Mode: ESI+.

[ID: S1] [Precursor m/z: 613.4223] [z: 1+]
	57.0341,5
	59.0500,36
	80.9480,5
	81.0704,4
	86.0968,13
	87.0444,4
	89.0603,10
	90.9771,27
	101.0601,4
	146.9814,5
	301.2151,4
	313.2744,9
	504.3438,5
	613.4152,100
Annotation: Small ions: 89.0603 C4H9O2+, 86.0968 C5H12N+, 57.0341 C3H5O+. Retention time: 4146 s.

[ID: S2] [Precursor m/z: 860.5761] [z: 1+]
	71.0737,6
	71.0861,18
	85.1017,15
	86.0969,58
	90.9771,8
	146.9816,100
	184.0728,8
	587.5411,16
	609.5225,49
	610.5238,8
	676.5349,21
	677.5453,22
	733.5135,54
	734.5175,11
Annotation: Small ions: 86.0969 C5H12N+, 85.1017 C6H13+, 71.0861 C5H11+. Retention time: 4214 s.

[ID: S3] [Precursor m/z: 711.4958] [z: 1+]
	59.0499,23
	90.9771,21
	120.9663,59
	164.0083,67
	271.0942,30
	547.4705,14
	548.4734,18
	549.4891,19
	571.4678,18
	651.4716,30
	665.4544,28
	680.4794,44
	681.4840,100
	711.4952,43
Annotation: Neutral losses: C2H6O to 665.4544. Retention time: 4215 s.

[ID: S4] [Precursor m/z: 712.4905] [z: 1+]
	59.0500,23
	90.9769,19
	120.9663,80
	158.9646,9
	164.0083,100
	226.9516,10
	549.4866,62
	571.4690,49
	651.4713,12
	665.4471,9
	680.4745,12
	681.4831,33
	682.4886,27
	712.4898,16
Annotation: C37H72NNaO8P+; most likely C37H72NO8P as [M+Na]+. No structure assigned. Retention time: 4221 s.

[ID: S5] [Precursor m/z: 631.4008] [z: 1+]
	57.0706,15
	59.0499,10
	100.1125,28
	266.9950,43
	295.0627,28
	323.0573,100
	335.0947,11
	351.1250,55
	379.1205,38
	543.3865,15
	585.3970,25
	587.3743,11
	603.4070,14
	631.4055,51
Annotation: Neutral losses: CO to 603.4070, CH2O2 to 585.3970. Small ions: 100.1125 C6H14N+. Retention time: 4229 s.

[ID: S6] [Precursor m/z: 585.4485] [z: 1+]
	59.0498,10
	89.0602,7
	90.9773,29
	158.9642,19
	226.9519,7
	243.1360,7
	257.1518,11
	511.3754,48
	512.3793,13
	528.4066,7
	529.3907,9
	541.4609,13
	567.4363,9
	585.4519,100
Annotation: Neutral losses: CO2 to 541.4609. Small ions: 89.0602 C4H9O2+, 59.0498 C3H7O+. Retention time: 4229 s.

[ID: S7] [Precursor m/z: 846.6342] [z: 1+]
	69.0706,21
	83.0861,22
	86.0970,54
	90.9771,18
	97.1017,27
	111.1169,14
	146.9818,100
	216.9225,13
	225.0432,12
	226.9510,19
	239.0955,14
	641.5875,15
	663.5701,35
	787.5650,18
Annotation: Best ion formula, uncertain: C48H90NNaO7P+. This spectrum alone may not be enough to confirm it. Estimated probability 0.66. Retention time: 4316 s.

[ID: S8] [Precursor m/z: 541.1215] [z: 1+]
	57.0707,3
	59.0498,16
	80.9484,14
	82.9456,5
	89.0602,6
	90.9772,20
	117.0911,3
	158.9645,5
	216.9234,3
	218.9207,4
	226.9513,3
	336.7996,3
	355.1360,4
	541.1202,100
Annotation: Small ions: 117.0911 C6H13O2+, 89.0602 C4H9O2+, 59.0498 C3H7O+. Retention time: 4329 s.

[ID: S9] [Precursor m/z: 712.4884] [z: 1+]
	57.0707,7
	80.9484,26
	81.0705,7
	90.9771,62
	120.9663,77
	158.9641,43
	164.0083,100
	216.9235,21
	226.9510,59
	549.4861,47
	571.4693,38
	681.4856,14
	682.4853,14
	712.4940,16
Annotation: Peaks explained: 549.4861 C33H66NaO4+, 164.0083 C2H8NNaO4P+. C37H72NNaO8P+; most likely C37H72NO8P as [M+Na]+. No structure assigned. Some main peaks are unassigned, so the spectrum may be mixed. Retention time: 4345 s.

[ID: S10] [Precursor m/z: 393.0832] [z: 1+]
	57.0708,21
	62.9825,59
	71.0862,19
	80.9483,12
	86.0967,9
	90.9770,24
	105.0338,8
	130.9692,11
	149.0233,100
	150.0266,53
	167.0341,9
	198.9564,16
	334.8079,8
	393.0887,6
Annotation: Small ions: 149.0233 C8H5O3+, 86.0967 C5H12N+, 71.0862 C5H11+. Retention time: 4353 s.

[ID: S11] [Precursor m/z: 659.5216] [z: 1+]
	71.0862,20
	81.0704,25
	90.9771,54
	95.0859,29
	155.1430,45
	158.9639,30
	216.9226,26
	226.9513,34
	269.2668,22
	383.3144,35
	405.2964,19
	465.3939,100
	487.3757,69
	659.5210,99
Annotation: Best ion formula, uncertain: C39H72NaO6+. Retention time: 4356 s.

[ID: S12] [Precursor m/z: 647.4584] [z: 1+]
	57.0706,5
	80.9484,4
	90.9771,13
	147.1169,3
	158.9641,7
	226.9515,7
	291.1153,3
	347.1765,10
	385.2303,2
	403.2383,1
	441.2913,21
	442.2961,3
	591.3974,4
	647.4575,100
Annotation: Composition C42H64O3P+; not identified further. Retention time: 4361 s.

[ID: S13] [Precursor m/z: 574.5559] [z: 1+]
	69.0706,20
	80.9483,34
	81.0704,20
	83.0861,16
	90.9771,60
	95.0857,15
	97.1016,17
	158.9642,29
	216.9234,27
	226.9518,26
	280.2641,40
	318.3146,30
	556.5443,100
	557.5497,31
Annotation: Best ion formula, uncertain: C38H72NO2+. Retention time: 4418 s.

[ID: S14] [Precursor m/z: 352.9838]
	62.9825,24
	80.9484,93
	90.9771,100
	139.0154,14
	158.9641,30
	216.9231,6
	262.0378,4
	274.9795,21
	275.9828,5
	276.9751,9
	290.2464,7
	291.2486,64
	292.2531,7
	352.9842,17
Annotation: Likely inorganic or metal-containing ion. Estimated probability 0.80. Retention time: 4433 s.

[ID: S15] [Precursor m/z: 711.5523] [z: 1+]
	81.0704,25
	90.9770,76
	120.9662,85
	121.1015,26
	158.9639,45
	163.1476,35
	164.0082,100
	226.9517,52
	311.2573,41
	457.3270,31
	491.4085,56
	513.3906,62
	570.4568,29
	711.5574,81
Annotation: Fragments: 491.4085 C29H56NaO4+, 311.2573 C17H36NaO3+. Best ion formula, uncertain: C43H76NaO6+. Retention time: 4453 s.

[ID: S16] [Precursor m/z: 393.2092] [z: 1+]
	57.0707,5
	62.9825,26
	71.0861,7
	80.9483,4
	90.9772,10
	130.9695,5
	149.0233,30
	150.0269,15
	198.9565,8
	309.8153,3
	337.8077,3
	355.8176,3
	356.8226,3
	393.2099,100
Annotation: Small ions: 149.0233 C8H5O3+, 71.0861 C5H11+. Retention time: 4500 s.

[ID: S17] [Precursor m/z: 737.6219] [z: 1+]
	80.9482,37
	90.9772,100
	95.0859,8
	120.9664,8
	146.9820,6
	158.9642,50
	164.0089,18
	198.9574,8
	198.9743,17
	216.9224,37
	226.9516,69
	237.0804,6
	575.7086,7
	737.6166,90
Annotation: Small ions: 95.0859 C7H11+. Retention time: 4511 s.

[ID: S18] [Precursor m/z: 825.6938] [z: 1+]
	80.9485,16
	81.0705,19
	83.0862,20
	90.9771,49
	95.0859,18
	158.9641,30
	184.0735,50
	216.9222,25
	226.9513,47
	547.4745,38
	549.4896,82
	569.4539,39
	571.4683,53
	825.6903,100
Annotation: Small ions: 95.0859 C7H11+, 83.0862 C6H11+, 81.0705 C6H9+. Retention time: 4519 s.

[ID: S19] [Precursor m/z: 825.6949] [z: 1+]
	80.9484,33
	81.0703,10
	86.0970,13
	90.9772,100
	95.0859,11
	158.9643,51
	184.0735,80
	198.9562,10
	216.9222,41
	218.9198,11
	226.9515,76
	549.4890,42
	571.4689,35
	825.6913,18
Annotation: Small ions: 95.0859 C7H11+, 86.0970 C5H12N+, 81.0703 C6H9+. Retention time: 4554 s.

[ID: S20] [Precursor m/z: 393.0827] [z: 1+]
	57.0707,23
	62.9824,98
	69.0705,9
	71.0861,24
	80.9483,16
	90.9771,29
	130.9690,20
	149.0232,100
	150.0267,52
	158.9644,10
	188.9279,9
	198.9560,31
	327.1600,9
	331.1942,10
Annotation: Small ions: 149.0232 C8H5O3+, 71.0861 C5H11+, 69.0705 C5H9+. Retention time: 4556 s.

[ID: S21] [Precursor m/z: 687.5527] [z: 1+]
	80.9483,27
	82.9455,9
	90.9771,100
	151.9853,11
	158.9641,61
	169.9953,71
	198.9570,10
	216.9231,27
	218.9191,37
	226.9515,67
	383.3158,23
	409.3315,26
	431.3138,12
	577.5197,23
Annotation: Unassigned. Retention time: 4558 s.

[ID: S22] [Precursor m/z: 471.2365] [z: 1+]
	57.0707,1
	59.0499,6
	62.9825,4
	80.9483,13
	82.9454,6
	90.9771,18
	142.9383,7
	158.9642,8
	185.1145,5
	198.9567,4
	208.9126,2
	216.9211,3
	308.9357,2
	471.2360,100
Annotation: No confident match or formula. Retention time: 4572 s.

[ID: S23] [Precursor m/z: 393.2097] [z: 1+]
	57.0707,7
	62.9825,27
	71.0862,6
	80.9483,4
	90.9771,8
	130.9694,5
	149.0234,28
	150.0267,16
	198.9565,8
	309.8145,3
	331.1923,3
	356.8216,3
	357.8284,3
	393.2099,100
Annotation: Small ions: 71.0862 C5H11+. Retention time: 4575 s.

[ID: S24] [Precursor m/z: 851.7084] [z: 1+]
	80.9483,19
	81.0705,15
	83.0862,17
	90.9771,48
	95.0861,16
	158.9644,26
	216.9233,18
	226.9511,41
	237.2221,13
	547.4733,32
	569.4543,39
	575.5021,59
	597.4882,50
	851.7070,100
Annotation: Small ions: 95.0861 C7H11+, 83.0862 C6H11+, 81.0705 C6H9+. Retention time: 4592 s.

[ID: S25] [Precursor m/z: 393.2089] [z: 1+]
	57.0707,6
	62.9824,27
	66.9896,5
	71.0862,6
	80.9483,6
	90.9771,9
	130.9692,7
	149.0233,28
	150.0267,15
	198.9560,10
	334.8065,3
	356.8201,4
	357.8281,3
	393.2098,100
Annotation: Small ions: 149.0233 C8H5O3+, 71.0862 C5H11+. Retention time: 4601 s.

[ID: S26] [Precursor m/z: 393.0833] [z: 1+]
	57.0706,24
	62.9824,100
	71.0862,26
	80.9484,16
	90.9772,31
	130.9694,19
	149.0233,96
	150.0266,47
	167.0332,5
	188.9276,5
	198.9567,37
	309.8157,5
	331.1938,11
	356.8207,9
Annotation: Small ions: 149.0233 C8H5O3+, 71.0862 C5H11+. Retention time: 4607 s.

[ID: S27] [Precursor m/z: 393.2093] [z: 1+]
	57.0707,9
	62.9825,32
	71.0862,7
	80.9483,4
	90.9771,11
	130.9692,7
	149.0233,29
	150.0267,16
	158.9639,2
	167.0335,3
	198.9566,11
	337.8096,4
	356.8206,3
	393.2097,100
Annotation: Small ions: 149.0233 C8H5O3+, 71.0862 C5H11+. Retention time: 4639 s.

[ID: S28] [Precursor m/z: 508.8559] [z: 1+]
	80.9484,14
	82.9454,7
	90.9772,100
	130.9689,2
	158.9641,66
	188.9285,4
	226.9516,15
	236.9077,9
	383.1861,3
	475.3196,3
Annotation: Likely inorganic or metal-containing ion. Estimated probability 0.80. Retention time: 4648 s.

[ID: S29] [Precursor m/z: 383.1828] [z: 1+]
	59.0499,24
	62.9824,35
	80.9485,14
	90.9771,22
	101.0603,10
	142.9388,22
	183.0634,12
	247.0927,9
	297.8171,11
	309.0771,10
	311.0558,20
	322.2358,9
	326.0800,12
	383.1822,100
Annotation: Small ions: 101.0603 C5H9O2+. Retention time: 4658 s.

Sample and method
Organism or sample type: Bathymodiolus gladius
Mass spectrometer: Q Exactive
Preparation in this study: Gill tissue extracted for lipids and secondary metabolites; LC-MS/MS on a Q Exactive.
Run details: material: gill tissue
Data set: Bathymodiolus comp
